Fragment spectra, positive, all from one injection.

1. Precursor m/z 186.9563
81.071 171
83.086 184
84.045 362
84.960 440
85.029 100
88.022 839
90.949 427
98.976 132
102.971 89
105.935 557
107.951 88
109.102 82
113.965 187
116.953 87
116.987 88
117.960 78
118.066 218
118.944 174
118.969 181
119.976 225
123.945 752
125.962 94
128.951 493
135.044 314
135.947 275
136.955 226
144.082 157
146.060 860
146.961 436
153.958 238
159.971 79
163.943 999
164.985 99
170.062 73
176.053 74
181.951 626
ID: Likely inorganic or metal-containing ion. It comes off at 77 s.

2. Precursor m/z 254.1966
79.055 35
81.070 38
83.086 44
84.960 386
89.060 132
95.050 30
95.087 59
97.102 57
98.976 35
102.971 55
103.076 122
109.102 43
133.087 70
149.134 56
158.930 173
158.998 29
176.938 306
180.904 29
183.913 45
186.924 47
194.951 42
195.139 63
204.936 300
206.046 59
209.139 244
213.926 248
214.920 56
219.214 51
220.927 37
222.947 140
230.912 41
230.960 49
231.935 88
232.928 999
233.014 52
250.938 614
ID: Tentative composition C11H28NO5+. This scan alone may not settle the call. Some main peaks are unassigned, so the spectrum may be mixed. It comes off at 78 s.

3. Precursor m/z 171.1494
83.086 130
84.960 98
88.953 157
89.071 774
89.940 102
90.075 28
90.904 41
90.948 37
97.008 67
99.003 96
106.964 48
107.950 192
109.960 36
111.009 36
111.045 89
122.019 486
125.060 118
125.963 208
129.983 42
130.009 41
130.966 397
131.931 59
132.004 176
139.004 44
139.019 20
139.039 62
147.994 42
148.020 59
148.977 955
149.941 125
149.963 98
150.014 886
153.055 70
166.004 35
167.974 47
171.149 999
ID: Tentative composition C9H19N2O+. This scan alone may not settle the call. Some main peaks are unassigned, so the spectrum may be mixed. It comes off at 78 s.

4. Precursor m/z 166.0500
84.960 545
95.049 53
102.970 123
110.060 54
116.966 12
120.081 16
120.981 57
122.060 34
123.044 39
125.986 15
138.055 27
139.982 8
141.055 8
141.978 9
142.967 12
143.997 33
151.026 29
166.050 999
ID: Likely calcium adduct ion: CaC2H12N3O3+. It comes off at 79 s.

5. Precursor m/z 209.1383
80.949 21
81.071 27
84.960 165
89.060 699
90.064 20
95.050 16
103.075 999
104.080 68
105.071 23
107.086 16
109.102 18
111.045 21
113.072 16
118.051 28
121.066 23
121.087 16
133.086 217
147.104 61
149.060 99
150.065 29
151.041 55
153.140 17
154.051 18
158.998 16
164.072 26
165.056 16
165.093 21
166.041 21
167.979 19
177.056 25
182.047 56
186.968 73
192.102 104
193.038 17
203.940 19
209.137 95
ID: Tentatively COCCOCCOCCOCCO (C9H20O5, [M+H]+). Class: Organooxygen compounds. It comes off at 79 s.
Ranked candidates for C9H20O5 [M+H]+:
52% COCCOCCOCCOCCO
48% other
Fragment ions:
209.137 precursor
133.086 C6H13O3+ (loss of C3H8O2)
103.075 C5H11O2+
89.060 C4H9O2+

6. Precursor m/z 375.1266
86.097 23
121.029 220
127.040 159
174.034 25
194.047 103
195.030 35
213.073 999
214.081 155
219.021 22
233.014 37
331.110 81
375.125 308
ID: Tentative composition C14H24NaO10+. It comes off at 80 s.
Fragment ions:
375.125 precursor
213.073 C8H14NaO5+
121.029 C7H5O2+

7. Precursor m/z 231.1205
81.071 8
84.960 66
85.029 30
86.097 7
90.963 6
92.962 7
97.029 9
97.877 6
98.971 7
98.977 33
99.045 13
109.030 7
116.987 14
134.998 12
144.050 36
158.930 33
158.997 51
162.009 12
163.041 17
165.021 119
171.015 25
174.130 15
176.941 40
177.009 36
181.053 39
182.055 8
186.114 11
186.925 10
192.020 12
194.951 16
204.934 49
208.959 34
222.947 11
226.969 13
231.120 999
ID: Composition C9H20NaO5+; not identified further. Another ion of the same compound would help confirm this. It comes off at 81 s.

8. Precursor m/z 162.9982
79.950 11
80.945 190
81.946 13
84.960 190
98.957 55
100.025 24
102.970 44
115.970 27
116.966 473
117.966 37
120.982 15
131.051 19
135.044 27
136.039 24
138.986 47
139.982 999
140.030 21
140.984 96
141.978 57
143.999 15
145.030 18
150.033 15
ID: Likely inorganic or metal-containing ion. It comes off at 82 s.

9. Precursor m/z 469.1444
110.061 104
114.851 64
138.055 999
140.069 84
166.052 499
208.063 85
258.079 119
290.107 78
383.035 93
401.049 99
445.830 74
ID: Likely metal adduct ion. It comes off at 82 s.

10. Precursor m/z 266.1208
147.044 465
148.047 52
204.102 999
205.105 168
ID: Ion C14H20NO2S+, likely [M]+ of C14H20NO2S; structure open. It comes off at 83 s.
Ranked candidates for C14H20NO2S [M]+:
24% C[S+](C)CCCNC(=O)C=Cc1ccc(O)cc1 (in silico)
76% other
Fragment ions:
204.102 C12H14NO2+ (loss of C2H6S)
147.044 C9H7O2+

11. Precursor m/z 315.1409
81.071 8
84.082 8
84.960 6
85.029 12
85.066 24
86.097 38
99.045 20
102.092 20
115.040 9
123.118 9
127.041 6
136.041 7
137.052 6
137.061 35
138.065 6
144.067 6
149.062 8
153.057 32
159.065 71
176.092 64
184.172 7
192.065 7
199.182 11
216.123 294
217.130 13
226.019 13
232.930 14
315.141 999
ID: By mass alone: 102.092 C5H12NO+, 99.045 C5H7O2+, 85.066 C5H9O+. It comes off at 83 s.

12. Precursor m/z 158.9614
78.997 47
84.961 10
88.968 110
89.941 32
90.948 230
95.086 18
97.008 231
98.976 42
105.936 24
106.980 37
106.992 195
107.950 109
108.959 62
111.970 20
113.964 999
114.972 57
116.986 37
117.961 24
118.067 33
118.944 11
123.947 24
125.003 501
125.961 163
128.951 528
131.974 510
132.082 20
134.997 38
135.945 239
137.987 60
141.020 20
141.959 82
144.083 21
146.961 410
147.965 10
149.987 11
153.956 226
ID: Likely inorganic or metal-containing ion. It comes off at 84 s.

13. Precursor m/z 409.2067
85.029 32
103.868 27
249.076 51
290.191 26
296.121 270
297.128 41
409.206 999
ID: Tentative composition C17H30N4NaO6+. This scan alone may not settle the call. It comes off at 84 s.
Fragment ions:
409.206 precursor
296.121 C11H19N3NaO5+
85.029 C4H5O2+

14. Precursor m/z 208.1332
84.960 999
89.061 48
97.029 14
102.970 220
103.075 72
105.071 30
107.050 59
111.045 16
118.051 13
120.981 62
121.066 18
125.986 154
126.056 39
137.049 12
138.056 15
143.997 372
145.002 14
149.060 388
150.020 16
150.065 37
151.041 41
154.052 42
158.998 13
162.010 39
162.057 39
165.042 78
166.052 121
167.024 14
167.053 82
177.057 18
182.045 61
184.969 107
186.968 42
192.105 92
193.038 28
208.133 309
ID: Tentative composition C12H18NO2+. Some main peaks are unassigned, so the spectrum may be mixed. It comes off at 84 s.

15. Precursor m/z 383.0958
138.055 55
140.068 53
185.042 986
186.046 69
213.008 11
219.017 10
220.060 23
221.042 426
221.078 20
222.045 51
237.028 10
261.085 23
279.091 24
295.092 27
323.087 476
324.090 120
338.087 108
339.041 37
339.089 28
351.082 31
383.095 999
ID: Ion C15H20NaO10+, likely [M+Na]+ of C15H20O10; structure open. It comes off at 85 s.
Ranked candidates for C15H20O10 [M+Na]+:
7% Benzoic acid + 1O, 2MeO, O-Hex, COc1cc(C(=O)OC2OC(CO)C(O)C(O)C2O)cc(OC)c1O
5% Glucosyringic acid, COc1cc(C(=O)O)cc(OC)c1OC1OC(CO)C(O)C(O)C1O
88% other
Fragment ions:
383.095 precursor
221.042 C9H10NaO5+
185.042 C6H10NaO5+

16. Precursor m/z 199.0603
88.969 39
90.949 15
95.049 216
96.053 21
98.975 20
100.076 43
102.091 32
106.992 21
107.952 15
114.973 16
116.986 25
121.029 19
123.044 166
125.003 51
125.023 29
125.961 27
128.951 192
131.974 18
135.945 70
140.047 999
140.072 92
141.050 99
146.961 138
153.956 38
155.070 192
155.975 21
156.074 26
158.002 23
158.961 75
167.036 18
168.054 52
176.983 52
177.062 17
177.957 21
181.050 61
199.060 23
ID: [M+H]+ of C9H10O5; a weak lead is Syringic acid, COc1cc(C(=O)O)cc(OC)c1O or something close to it. Class: Benzene and substituted derivatives. It comes off at 85 s.
Ranked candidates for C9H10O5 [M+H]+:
42% Syringic acid, COc1cc(C(=O)O)cc(OC)c1O
18% 3-Hydroxy-4,5-dimethoxybenzoic acid, COc1cc(C(=O)O)cc(O)c1OC
40% other
Fragment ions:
199.060 precursor
181.050 C9H9O4+ (loss of H2O)
155.070 C8H11O3+ (loss of CO2)
140.047 C7H8O3+•
123.044 C7H7O2+ (loss of C2H4O3)
95.049 C6H7O+

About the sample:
Source: Zea mays
Instrument: Q-Exactive
Preparation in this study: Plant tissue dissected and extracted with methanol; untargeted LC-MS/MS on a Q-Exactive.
Material: corn plant tissue
Extract: methanol
Treatment: untreated control
Project: Corn-Bacillus Interaction V
Accession: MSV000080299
